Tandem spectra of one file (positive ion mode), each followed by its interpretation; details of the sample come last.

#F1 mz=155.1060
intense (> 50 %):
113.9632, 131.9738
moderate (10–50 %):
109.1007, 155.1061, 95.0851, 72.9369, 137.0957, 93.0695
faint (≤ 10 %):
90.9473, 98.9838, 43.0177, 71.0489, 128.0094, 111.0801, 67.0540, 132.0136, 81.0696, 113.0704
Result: Mass differences fit H2O to 137.0957, CH2O2 to 109.1007, C2H4O2 to 95.0851. Fragments: 137.0957 C9H13O+, 109.1007 C8H13+, 95.0851 C7H11+, 93.0695 C7H9+, 71.0489 C4H7O+, 43.0177 C2H3O+. Ion C9H15O2+, likely [M+H]+ of C9H14O2; structure open. Much of the strong signal is not assigned to this ion. Elutes at 13.1 min.

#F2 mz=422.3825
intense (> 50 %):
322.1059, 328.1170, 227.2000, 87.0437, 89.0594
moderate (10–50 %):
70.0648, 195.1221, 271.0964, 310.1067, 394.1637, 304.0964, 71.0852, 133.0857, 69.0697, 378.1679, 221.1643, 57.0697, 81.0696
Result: Ion formula probably C23H52NO5+. Estimated probability 0.53. Elutes at 13.1 min.

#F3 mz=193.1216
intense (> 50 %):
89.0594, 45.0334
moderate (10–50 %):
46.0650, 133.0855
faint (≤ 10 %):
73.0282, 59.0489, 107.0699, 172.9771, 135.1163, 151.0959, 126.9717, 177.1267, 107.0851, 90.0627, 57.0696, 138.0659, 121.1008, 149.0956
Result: Peaks explained: 135.1163 C10H15+, 73.0282 C3H5O2+, 59.0489 C3H7O+, 45.0334 C2H5O+. Ion C12H17O2+, likely [M+H]+ of C12H16O2; structure open. Estimated probability 0.85. Elutes at 13.1 min.

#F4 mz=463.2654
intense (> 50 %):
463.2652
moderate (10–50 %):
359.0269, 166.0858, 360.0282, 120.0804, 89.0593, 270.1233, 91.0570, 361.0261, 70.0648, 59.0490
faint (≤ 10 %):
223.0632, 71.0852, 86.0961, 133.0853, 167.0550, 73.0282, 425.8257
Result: By mass alone: 166.0858 C9H12NO2+, 120.0804 C8H10N+, 89.0593 C4H9O2+, 70.0648 C4H8N+, 59.0490 C3H7O+. No formula scored well. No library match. Elutes at 13.1 min.

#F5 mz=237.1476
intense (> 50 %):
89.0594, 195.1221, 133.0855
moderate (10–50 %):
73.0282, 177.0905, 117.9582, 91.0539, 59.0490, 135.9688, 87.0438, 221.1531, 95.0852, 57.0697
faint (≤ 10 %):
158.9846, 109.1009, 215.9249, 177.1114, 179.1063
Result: Main product ions: 177.0905 C11H13O2+, 73.0282 C3H5O2+. Ion C14H21O3+, likely [M+H]+ of C14H20O3; structure open. Estimated probability 0.88. Elutes at 13.1 min.

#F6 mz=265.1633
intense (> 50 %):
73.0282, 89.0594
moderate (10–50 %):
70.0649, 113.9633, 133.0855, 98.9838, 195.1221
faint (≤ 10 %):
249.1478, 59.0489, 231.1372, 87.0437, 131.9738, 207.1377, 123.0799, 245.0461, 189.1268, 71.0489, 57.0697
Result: By mass alone: 133.0855 C6H13O3+, 89.0594 C4H9O2+, 73.0282 C3H5O2+, 70.0649 C4H8N+, 59.0489 C3H7O+. No formula scored well. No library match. Elutes at 13.1 min.

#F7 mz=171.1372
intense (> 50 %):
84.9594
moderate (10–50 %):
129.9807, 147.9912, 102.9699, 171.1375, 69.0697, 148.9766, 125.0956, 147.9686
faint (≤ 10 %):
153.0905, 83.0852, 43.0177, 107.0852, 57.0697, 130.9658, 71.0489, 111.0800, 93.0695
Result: Mass differences fit C2H6O to 125.0956. Fragment formulas: 125.0956 C8H13O+, 107.0852 C8H11+, 83.0852 C6H11+, 69.0697 C5H9+, 57.0697 C4H9+, 43.0177 C2H3O+. Ion C10H19O2+, likely [M+H]+ of C10H18O2; structure open. Much of the strong signal is not assigned to this ion. Elutes at 13.1 min.

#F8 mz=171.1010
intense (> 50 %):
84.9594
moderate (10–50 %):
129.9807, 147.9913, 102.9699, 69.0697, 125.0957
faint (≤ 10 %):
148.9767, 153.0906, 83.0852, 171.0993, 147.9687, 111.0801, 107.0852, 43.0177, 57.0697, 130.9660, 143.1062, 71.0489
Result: Mass differences fit CH2O2 to 125.0957. The ion is C9H15O3+. This ion alone may not settle the call. Much of the strong signal is not assigned to this ion. Elutes at 13.1 min.

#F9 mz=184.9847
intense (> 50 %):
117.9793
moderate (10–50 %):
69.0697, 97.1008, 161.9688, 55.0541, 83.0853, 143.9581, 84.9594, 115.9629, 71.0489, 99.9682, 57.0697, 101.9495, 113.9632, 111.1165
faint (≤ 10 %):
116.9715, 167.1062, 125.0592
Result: Likely inorganic or metal-containing ion. A better scan would help confirm this. Estimated probability 0.78. Elutes at 13.1 min.

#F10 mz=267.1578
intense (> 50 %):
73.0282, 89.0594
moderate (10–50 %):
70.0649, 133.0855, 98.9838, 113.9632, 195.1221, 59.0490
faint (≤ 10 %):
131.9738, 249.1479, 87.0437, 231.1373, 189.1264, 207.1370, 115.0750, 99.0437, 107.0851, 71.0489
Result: By mass alone: 133.0855 C6H13O3+, 89.0594 C4H9O2+, 73.0282 C3H5O2+, 70.0649 C4H8N+, 59.0490 C3H7O+. No formula scored well. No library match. Elutes at 13.1 min.

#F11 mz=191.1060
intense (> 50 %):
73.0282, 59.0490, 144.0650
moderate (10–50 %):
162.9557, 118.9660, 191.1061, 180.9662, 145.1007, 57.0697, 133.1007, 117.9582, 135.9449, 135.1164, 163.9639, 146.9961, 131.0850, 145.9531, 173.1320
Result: Mass differences fit CH2O2 to 145.1007, C2H4O2 to 131.0850. The ion is C12H15O2+. Elutes at 13.2 min.

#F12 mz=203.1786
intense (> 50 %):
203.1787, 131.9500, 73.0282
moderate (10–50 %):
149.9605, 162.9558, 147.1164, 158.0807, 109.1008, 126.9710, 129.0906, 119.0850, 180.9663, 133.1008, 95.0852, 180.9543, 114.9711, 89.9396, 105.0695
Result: Mass differences fit C4H8 to 147.1164. The ion is C15H23+. Much of the strong signal is not assigned to this ion. Elutes at 13.2 min.

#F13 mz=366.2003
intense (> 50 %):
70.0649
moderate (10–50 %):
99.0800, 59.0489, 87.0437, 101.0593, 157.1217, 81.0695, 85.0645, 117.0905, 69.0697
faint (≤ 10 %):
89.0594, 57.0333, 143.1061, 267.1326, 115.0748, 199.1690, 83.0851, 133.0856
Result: By mass alone: 101.0593 C5H9O2+, 99.0800 C6H11O+, 87.0437 C4H7O2+, 70.0649 C4H8N+, 59.0489 C3H7O+. Tentative formulas, best first: C18H28N3O5+ (100% of fragment height). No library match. Elutes at 13.2 min.

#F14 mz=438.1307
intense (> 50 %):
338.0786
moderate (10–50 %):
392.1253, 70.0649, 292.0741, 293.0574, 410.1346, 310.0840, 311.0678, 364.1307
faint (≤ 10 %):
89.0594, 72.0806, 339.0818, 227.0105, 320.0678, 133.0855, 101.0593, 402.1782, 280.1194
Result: Mass differences fit CH2O2 to 392.1253, C2H2O3 to 364.1307, C6H10O4 to 292.0741. Peaks explained: 392.1253 C18H22N3O5S+, 338.0786 C14H16N3O5S+, 310.0840 C13H16N3O4S+, 293.0574 C13H13N2O4S+, 292.0741 C13H14N3O3S+, 70.0649 C4H8N+. Ion formula probably C19H24N3O7S+. Estimated probability 0.54. Elutes at 13.2 min.

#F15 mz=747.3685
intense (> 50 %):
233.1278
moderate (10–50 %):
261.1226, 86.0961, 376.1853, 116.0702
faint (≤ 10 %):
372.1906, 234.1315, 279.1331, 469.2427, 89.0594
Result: Ion C39H51N6O9+, likely [M+H]+ of C39H50N6O9; structure open. Estimated probability 0.86. Elutes at 13.2 min.

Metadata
Organism or sample type: Archangium primigenium
Acquired on: Orbitrap Fusion
Sample metadata: method: Orbitrap Fusion
Title: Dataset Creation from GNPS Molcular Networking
